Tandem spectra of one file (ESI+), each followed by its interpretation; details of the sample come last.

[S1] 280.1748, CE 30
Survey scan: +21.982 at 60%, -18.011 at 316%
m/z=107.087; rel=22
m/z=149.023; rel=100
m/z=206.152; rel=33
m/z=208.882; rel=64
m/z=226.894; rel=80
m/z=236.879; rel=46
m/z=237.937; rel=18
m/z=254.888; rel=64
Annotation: Best ion formula, uncertain: C12H26NO6+. Another ion of the same compound would help confirm this. Some main peaks are unassigned, so the spectrum may be mixed. Elutes at 419 s.

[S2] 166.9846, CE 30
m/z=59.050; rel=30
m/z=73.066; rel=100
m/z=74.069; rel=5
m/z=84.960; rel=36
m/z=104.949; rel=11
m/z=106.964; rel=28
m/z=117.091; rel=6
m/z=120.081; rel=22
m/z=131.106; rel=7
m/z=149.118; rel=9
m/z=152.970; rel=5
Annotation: Likely inorganic or metal-containing ion. This scan alone may not settle the call. Elutes at 420 s.

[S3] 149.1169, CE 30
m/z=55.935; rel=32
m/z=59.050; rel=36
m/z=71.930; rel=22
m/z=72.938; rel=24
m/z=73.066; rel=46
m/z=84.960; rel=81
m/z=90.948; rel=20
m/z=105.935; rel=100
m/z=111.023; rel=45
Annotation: Likely formula C7H16O3 ([M+H]+, ion C7H17O3+). Some main peaks are unassigned, so the spectrum may be mixed. The spectrum may be mixed. Elutes at 416 s.

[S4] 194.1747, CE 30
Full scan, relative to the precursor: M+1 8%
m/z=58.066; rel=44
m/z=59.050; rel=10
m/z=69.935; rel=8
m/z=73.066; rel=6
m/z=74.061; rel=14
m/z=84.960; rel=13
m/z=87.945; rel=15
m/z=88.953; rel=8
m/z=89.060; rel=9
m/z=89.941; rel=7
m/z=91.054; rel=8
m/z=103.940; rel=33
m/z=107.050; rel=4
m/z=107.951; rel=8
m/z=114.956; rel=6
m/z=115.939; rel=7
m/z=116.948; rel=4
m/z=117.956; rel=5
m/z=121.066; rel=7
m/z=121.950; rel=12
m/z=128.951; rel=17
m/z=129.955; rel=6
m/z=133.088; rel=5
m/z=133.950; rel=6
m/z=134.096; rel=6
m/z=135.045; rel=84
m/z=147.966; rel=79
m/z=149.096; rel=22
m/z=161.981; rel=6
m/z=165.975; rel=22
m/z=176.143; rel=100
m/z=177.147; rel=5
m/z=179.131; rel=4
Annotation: Best ion formula, uncertain: C9H24NO3+. The call may need more than this one scan. Elutes at 420 s.

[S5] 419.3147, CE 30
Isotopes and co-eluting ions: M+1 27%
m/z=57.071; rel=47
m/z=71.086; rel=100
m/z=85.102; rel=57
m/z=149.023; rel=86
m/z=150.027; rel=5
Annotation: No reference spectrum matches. No confident formula. Low-mass fragments fit 85.102 C6H13+, 71.086 C5H11+. Elutes at 414 s.

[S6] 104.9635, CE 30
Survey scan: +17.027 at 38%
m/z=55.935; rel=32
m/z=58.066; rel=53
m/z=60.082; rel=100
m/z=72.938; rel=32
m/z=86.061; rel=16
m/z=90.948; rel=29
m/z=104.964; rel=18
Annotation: Likely iron adduct ion: FeCH5O2+. Elutes at 412 s.

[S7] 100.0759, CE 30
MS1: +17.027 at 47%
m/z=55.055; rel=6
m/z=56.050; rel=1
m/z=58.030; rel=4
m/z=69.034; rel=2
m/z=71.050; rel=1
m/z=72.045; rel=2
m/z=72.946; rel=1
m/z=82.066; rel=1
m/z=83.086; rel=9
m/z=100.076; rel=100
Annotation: Best ion formula, uncertain: C5H10NO+. Elutes at 413 s.
Annotated peaks: m/z 100.076 precursor; m/z 82.066 C5H8N+ loss of H2O; m/z 72.045 C3H6NO+ loss of C2H4; m/z 71.050 C4H7O+ loss of CH3N; m/z 69.034 C4H5O+ loss of CH5N; m/z 58.030 C2H4NO+ loss of C3H6; m/z 56.050 C3H6N+ loss of C2H4O; m/z 55.055 C4H7+ loss of CH3NO

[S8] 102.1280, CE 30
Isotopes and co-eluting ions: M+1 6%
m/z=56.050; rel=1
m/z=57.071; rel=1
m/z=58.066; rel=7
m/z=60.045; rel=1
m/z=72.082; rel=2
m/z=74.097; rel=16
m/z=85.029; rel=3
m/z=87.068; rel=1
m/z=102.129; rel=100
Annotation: [M+H]+ of C6H15N, probably Triethylamine, CCN(CC)CC. Elutes at 413 s.
Chance of each structure for C6H15N [M+H]+: Triethylamine, CCN(CC)CC (0.76); not listed (0.24)
Annotated peaks: m/z 102.129 precursor; m/z 74.097 C4H12N+ loss of C2H4; m/z 72.082 C4H10N+ loss of C2H6; m/z 58.066 C3H8N+ loss of C3H8; m/z 57.071 C4H9+ loss of C2H7N

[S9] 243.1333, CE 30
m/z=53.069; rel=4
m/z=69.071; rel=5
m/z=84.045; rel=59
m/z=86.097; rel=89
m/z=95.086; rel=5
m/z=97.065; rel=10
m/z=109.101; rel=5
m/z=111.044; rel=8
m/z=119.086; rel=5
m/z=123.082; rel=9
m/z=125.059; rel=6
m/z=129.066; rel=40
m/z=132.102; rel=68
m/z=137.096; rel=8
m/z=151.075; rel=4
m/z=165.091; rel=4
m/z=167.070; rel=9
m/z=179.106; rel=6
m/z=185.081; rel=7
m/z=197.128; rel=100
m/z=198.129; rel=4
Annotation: Likely formula C11H18N2O4 ([M+H]+, ion C11H19N2O4+). Class: Carboxylic acids and derivatives. Elutes at 417 s.
Chance of each structure for C11H18N2O4 [M+H]+: 3-(5-butan-2-yl-3,6-dioxopiperazin-2-yl)propanoic acid, CCC(C)C1NC(=O)C(CCC(=O)O)NC1=O (0.04); PyroglutamylIsoleucine, CCC(C)C(NC(=O)C1CCC(=O)N1)C(=O)O (0.04); Pyroglutamylleucine, CC(C)CC(NC(=O)C1CCC(=O)N1)C(=O)O (0.04); not listed (0.88)
Annotated peaks: m/z 185.081 C9H13O4+ loss of C2H6N2; m/z 167.070 C9H11O3+ loss of C2H8N2O; m/z 165.091 C10H13O2+ loss of CH6N2O2; m/z 151.075 C9H11O2+ loss of C2H8N2O2; m/z 137.096 C9H13O+; m/z 132.102 C6H14NO2+; m/z 129.066 C5H9N2O2+; m/z 125.059 C7H9O2+; m/z 123.082 C8H11O+; m/z 119.086 C9H11+; m/z 111.044 C6H7O2+; m/z 109.101 C8H13+; m/z 97.065 C6H9O+; m/z 95.086 C7H11+; m/z 86.097 C5H12N+; m/z 84.045 C4H6NO+; m/z 69.071 C5H9+

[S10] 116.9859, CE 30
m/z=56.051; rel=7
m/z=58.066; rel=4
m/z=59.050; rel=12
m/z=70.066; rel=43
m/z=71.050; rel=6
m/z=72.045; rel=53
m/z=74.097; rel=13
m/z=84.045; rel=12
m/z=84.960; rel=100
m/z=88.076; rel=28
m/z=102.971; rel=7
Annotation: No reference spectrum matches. No confident formula. Precursor loses CH4O to 84.960. Elutes at 421 s.

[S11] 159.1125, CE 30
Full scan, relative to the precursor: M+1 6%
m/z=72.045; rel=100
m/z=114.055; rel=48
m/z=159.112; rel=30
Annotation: [M+H]+ of C7H14N2O2; a weak lead is N,N-dimethylmorpholine-4-carboxamide, CN(C)C(=O)N1CCOCC1 or something close to it. Elutes at 416 s.
Chance of each structure for C7H14N2O2 [M+H]+: N,N-dimethylmorpholine-4-carboxamide, CN(C)C(=O)N1CCOCC1 (0.39); not listed (0.61)
Annotated peaks: m/z 159.112 precursor; m/z 114.055 C5H8NO2+ loss of C2H7N; m/z 72.045 C3H6NO+ loss of C4H9NO

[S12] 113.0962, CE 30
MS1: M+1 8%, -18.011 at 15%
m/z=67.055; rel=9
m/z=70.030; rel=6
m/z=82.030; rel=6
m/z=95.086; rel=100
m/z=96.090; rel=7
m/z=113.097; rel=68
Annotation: Tentatively 2-methylcyclohexanone, CC1CCCCC1=O (C7H12O, [M+H]+). Class: Organooxygen compounds. Elutes at 420 s.
Chance of each structure for C7H12O [M+H]+: 2-methylcyclohexanone, CC1CCCCC1=O (0.66); not listed (0.34)
Annotated peaks: m/z 113.097 precursor; m/z 95.086 C7H11+ loss of H2O; m/z 67.055 C5H7+ loss of C2H6O

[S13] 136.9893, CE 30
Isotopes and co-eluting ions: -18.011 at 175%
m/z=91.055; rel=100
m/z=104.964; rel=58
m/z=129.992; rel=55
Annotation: Likely iron adduct ion: FeC2H9O3+. This scan alone may not settle the call. Elutes at 414 s.

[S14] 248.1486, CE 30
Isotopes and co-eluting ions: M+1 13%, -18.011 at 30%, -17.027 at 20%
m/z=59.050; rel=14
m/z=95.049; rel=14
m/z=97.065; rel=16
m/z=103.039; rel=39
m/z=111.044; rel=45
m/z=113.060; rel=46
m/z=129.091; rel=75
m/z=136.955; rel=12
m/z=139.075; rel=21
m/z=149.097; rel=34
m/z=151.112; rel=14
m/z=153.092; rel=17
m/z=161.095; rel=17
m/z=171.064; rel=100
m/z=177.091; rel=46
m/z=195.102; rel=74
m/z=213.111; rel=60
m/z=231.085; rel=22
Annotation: Likely formula C11H18O5 ([M+NH4]+, ion C11H22NO5+). Elutes at 413 s.
Annotated peaks: m/z 195.102 C11H15O3+ loss of 2 H2O + NH3; m/z 177.091 C11H13O2+ loss of H9NO3; m/z 153.092 C9H13O2+ loss of C2H9NO3; m/z 151.112 C10H15O+ loss of CH7NO4; m/z 149.097 C10H13O+ loss of CH9NO4; m/z 139.075 C8H11O2+; m/z 129.091 C7H13O2+; m/z 113.060 C6H9O2+; m/z 111.044 C6H7O2+; m/z 103.039 C4H7O3+; m/z 97.065 C6H9O+; m/z 95.049 C6H7O+; m/z 59.050 C3H7O+

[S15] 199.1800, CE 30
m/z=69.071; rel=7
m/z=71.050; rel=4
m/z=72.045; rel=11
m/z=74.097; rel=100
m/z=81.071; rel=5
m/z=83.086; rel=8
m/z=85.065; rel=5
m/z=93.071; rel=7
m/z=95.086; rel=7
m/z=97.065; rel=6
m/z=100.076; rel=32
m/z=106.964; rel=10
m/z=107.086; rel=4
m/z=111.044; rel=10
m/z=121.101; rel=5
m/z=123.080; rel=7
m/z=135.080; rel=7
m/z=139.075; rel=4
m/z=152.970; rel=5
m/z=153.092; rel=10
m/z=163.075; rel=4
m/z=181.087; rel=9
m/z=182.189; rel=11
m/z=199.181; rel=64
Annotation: Likely formula C11H22N2O ([M+H]+, ion C11H23N2O+). Class: Organic carbonic acids and derivatives. Elutes at 414 s.
Chance of each structure for C11H22N2O [M+H]+: 3-cyclohexyl-1,1-diethylurea, CCN(CC)C(=O)NC1CCCCC1 (0.42); 3-(cyclopentylmethyl)-1,1-diethylurea, CCN(CC)C(=O)NCC1CCCC1 (0.06); not listed (0.52)
Annotated peaks: m/z 199.181 precursor; m/z 121.101 C9H13+ loss of C2H10N2O; m/z 107.086 C8H11+ loss of C3H12N2O; m/z 100.076 C5H10NO+ loss of C6H13N; m/z 97.065 C6H9O+; m/z 95.086 C7H11+; m/z 93.071 C7H9+; m/z 85.065 C5H9O+; m/z 83.086 C6H11+; m/z 81.071 C6H9+; m/z 74.097 C4H12N+; m/z 72.045 C3H6NO+; m/z 71.050 C4H7O+; m/z 69.071 C5H9+

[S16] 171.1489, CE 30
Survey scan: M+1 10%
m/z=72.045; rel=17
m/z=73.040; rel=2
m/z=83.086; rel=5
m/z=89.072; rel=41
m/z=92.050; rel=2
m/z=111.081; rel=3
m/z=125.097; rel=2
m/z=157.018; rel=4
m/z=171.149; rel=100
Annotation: Tentatively 3-Cyclohexyl-1,1-dimethylurea, CN(C)C(=O)NC1CCCCC1 (C9H18N2O, [M+H]+). Elutes at 418 s.
Chance of each structure for C9H18N2O [M+H]+: 3-Cyclohexyl-1,1-dimethylurea, CN(C)C(=O)NC1CCCCC1 (0.65); not listed (0.35)
Annotated peaks: m/z 171.149 precursor; m/z 125.097 C8H13O+ loss of CH6N2; m/z 111.081 C7H11O+ loss of C2H8N2; m/z 92.050 C6H6N+ loss of C3H13NO; m/z 89.072 C3H9N2O+ loss of C6H10; m/z 83.086 C6H11+ loss of C3H8N2O; m/z 73.040 C2H5N2O+ loss of C7H14; m/z 72.045 C3H6NO+ loss of C6H13N

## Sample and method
Species: Homo sapiens
Instrument: Agilent 6545 QTOF
Extract: 80% methanol
Genotype: control (empty vector)
Strain: MDA-MB-231
Material: breast cancer cells
Sample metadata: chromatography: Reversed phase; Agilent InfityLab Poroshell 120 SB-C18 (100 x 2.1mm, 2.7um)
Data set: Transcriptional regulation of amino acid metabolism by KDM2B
